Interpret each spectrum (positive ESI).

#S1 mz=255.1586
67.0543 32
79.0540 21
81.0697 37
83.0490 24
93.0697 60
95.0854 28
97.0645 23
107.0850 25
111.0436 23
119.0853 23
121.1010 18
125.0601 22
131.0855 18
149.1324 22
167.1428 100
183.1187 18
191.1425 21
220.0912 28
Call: Main product ions: 167.1428 C11H19O+, 107.0850 C8H11+, 95.0854 C7H11+, 93.0697 C7H9+, 81.0697 C6H9+, 67.0543 C5H7+. Ion formula probably C14H23O4+. (p = 0.81).

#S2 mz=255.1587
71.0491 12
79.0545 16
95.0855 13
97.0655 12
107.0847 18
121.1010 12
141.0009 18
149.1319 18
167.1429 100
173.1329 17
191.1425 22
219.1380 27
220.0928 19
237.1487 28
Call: Main product ions: 237.1487 C14H21O3+, 167.1429 C11H19O+. C14H23O4+; most likely C14H22O4 as [M+H]+. No structure assigned. (p = 0.73).

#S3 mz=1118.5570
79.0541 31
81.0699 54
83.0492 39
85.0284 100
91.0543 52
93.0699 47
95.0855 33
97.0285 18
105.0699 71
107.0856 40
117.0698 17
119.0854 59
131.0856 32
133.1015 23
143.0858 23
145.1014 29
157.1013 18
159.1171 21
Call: Peaks explained: 119.0854 C9H11+, 105.0699 C8H9+, 85.0284 C4H5O2+. Ion formula probably C50H88NO26+. (p = 0.70).

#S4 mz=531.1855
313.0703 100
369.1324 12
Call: Fragment formulas: 369.1324 C21H21O6+, 313.0703 C17H13O6+. Ion formula probably C27H31O11+. (p = 0.87).

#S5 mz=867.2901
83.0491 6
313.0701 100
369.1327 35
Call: Fragment formulas: 369.1327 C21H21O6+, 313.0701 C17H13O6+, 83.0491 C5H7O+. Ion formula probably C40H51O21+. (p = 0.86).

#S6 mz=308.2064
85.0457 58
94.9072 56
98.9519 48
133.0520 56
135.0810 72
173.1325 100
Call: Ion formula probably C14H30NO6+. Another ion of the same compound would help confirm this. (p = 0.89).

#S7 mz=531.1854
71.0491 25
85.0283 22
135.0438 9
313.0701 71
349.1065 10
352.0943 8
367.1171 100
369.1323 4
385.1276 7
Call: Assigned ions: 367.1171 C21H19O6+, 313.0701 C17H13O6+, 85.0283 C4H5O2+, 71.0491 C4H7O+. [M+H]+ of C27H30O11; a weak lead is C=C(C)C(O)Cc1c(O)cc(O)c2c(=O)c(OC3OC(C)C(O)C(O)C3O)c(-c3ccc(OC)cc3)oc12 or something close to it. (p = 0.51).

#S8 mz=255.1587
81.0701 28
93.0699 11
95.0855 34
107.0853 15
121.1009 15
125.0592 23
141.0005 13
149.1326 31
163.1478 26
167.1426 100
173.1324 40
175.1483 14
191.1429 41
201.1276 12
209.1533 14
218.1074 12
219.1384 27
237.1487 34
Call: Fragments: 191.1429 C13H19O+, 167.1426 C11H19O+. C14H23O4+; most likely C14H22O4 as [M+H]+. No structure assigned. (p = 0.75).

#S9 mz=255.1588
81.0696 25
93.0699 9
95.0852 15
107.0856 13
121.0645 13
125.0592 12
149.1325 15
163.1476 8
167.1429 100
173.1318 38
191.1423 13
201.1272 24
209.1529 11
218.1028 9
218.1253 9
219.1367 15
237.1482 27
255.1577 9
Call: Peaks explained: 237.1482 C14H21O3+, 201.1272 C14H17O+, 173.1318 C13H17+, 167.1429 C11H19O+, 95.0852 C7H11+, 81.0696 C6H9+. C14H23O4+; most likely C14H22O4 as [M+H]+. No structure assigned. (p = 0.75).

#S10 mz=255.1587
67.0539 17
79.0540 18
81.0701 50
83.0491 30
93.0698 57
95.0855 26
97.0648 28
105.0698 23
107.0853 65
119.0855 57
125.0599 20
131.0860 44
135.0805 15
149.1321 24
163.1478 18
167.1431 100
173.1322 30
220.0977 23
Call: Peaks explained: 167.1431 C11H19O+, 131.0860 C10H11+, 119.0855 C9H11+, 107.0853 C8H11+, 93.0698 C7H9+, 81.0701 C6H9+. Ion formula probably C14H23O4+. (p = 0.81).

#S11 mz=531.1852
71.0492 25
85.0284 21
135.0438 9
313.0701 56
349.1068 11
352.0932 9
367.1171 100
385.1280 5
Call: Peaks explained: 367.1171 C21H19O6+, 349.1068 C21H17O5+, 313.0701 C17H13O6+, 135.0438 C8H7O2+, 85.0284 C4H5O2+, 71.0492 C4H7O+. [M+H]+ of C27H30O11; a weak lead is C=C(C)C(O)Cc1c(O)cc(O)c2c(=O)c(OC3OC(C)C(O)C(O)C3O)c(-c3ccc(OC)cc3)oc12 or something close to it. (p = 0.51).

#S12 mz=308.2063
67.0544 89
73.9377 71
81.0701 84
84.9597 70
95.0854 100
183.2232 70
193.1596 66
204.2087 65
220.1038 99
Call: Composition C14H30NO6+; not identified further. This scan alone may not settle the call.

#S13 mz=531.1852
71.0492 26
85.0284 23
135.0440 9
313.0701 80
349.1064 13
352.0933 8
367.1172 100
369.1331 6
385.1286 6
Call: Peaks explained: 367.1172 C21H19O6+, 313.0701 C17H13O6+. [M+H]+ of C27H30O11; a weak lead is C=C(C)C(O)Cc1c(O)cc(O)c2c(=O)c(OC3OC(C)C(O)C(O)C3O)c(-c3ccc(OC)cc3)oc12 or something close to it. (p = 0.51).

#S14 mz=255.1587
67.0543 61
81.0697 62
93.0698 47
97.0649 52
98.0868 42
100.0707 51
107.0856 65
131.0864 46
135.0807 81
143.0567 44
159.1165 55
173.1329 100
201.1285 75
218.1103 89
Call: Composition C14H23O4+; not identified further. This scan alone may not settle the call. (p = 0.97).

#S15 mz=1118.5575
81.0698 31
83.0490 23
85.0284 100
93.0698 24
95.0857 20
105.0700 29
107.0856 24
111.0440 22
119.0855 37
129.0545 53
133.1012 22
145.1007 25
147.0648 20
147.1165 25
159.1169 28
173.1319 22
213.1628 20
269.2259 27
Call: Assigned ions: 129.0545 C6H9O3+, 119.0855 C9H11+, 85.0284 C4H5O2+. [M+NH4]+ of C50H84O26; a weak lead is C=CC(C)(CCC=C(C)CCC=C(C)CCC=C(C)COC1OC(COC2OC(C)C(O)C(O)C2O)C(O)C(O)C1OC1OC(CO)C(O)C(O)C1O)OC1OC(CO)C(O)C(O)C1OC1OC(CO)C(O)C(O)C1O or something close to it. (p = 0.52).

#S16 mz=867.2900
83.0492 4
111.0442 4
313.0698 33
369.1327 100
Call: Fragments: 369.1327 C21H21O6+, 313.0698 C17H13O6+, 111.0442 C6H7O2+, 83.0492 C5H7O+. Ion formula probably C40H51O21+. (p = 0.86).

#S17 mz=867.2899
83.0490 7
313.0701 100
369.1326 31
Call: Peaks explained: 369.1326 C21H21O6+, 313.0701 C17H13O6+, 83.0490 C5H7O+. Ion formula probably C40H51O21+. (p = 0.86).

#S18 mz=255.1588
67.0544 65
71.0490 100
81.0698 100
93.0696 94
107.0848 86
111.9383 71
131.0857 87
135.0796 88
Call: Assigned ions: 93.0696 C7H9+, 81.0698 C6H9+, 71.0490 C4H7O+. Ion formula probably C14H23O4+. (p = 0.53).

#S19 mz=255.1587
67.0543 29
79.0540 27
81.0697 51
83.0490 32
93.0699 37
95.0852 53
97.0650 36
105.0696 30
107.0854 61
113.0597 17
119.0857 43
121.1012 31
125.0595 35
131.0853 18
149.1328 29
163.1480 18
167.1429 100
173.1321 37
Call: Main product ions: 167.1429 C11H19O+, 107.0854 C8H11+. C14H23O4+; most likely C14H22O4 as [M+H]+. No structure assigned. (p = 0.73).

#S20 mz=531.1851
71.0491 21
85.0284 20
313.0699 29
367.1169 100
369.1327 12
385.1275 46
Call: Fragment formulas: 385.1275 C21H21O7+, 367.1169 C21H19O6+, 313.0699 C17H13O6+. [M+H]+ of C27H30O11; a weak lead is C=C(C)C(O)Cc1c(O)cc(O)c2c(=O)c(OC3OC(C)C(O)C(O)C3O)c(-c3ccc(OC)cc3)oc12 or something close to it. (p = 0.51).

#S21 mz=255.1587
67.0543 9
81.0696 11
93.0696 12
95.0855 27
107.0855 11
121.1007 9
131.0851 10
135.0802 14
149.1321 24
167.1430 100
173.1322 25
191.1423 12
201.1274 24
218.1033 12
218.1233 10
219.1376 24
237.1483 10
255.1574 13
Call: Main product ions: 173.1322 C13H17+, 167.1430 C11H19O+, 95.0855 C7H11+. C14H23O4+; most likely C14H22O4 as [M+H]+. No structure assigned. (p = 0.75).

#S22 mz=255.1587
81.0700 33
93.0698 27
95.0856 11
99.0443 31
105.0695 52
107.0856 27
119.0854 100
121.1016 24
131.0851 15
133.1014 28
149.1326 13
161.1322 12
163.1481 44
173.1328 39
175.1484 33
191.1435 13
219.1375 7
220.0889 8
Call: Main product ions: 175.1484 C13H19+, 173.1328 C13H17+, 163.1481 C12H19+, 119.0854 C9H11+, 105.0695 C8H9+, 81.0700 C6H9+. C14H23O4+; most likely C14H22O4 as [M+H]+. No structure assigned. (p = 0.89).
Chance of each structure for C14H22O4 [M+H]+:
  11% Oblongolide R, CC1CCC2C(C1)C(O)C(O)C1COC(=O)C12C
  89% something else

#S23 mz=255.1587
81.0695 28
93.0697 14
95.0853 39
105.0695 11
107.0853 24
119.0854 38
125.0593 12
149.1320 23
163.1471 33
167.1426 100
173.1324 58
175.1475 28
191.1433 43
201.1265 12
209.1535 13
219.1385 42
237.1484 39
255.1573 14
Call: Peaks explained: 237.1484 C14H21O3+, 219.1385 C14H19O2+, 191.1433 C13H19O+, 173.1324 C13H17+, 167.1426 C11H19O+, 95.0853 C7H11+. C14H23O4+; most likely C14H22O4 as [M+H]+. No structure assigned. (p = 0.86).
Chance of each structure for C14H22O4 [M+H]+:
  10% Oblongolide R, CC1CCC2C(C1)C(O)C(O)C1COC(=O)C12C
  90% something else

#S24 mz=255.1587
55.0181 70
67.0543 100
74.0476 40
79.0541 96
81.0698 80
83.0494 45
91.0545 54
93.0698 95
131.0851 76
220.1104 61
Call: Composition C14H23O4+; not identified further. This scan alone may not settle the call. (p = 0.98).

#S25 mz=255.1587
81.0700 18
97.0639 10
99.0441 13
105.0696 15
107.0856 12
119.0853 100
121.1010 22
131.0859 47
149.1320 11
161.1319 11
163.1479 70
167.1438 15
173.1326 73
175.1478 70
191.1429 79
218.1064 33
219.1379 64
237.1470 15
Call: Fragment formulas: 191.1429 C13H19O+, 175.1478 C13H19+, 173.1326 C13H17+, 119.0853 C9H11+. C14H23O4+; most likely C14H22O4 as [M+H]+. No structure assigned. (p = 0.89).
Chance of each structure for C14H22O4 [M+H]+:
  11% Oblongolide R, CC1CCC2C(C1)C(O)C(O)C1COC(=O)C12C
  89% something else
